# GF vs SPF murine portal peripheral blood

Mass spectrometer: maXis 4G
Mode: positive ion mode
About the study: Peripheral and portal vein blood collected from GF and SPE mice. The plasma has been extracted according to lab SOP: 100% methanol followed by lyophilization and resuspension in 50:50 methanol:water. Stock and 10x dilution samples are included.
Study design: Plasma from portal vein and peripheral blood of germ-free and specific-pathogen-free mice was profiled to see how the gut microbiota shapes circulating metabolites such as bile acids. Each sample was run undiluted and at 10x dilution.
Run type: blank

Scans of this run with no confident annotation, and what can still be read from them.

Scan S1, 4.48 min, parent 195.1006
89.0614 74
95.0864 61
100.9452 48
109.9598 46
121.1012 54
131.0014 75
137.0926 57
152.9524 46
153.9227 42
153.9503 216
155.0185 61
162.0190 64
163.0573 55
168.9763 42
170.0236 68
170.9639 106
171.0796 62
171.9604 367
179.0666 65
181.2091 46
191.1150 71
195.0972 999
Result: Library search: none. Formula: undetermined. Mass differences fit C2H2O3 to 121.1012.

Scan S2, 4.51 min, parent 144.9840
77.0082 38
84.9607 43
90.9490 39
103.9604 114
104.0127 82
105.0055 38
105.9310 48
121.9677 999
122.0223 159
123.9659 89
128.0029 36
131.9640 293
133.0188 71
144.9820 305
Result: Likely chromium adduct ion: CrC2H7NO3+. Confidence 0.86.

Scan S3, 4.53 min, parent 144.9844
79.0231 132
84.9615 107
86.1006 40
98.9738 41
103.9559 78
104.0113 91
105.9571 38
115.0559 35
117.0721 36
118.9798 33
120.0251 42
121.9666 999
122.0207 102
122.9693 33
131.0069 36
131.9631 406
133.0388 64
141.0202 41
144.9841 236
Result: Likely chromium adduct ion: CrC2H7NO3+. Confidence 0.86.

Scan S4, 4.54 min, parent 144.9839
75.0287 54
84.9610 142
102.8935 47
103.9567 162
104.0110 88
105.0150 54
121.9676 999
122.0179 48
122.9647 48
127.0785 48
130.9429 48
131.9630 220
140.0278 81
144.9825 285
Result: Likely chromium adduct ion: CrC2H7NO3+. Confidence 0.86.

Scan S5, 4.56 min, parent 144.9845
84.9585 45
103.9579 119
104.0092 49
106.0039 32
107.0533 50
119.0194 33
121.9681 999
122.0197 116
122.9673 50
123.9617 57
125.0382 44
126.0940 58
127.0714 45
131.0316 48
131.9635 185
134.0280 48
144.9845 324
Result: Likely chromium adduct ion: CrC2H7NO3+. Confidence 0.86.

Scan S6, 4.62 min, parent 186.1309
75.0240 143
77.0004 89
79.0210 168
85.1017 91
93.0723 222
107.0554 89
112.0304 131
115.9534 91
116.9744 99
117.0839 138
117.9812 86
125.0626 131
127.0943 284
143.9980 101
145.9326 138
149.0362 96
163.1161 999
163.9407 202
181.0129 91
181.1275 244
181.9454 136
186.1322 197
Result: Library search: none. Formula: undetermined.

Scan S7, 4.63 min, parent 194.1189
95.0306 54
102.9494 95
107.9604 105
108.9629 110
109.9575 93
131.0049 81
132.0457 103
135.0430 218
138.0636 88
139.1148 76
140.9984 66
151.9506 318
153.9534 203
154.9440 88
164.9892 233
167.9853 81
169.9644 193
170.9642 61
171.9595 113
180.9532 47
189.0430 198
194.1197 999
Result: Ion formula C11H16NO2+; adduct and structure open. A better scan would help confirm this.

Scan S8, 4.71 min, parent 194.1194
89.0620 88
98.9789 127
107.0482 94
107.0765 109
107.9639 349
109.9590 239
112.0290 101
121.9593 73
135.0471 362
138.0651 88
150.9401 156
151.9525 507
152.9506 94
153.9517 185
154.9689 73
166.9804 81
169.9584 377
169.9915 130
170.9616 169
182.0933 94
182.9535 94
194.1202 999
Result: Reads as inorganic or metal-containing ion. A better scan would help confirm this. Confidence 0.78.
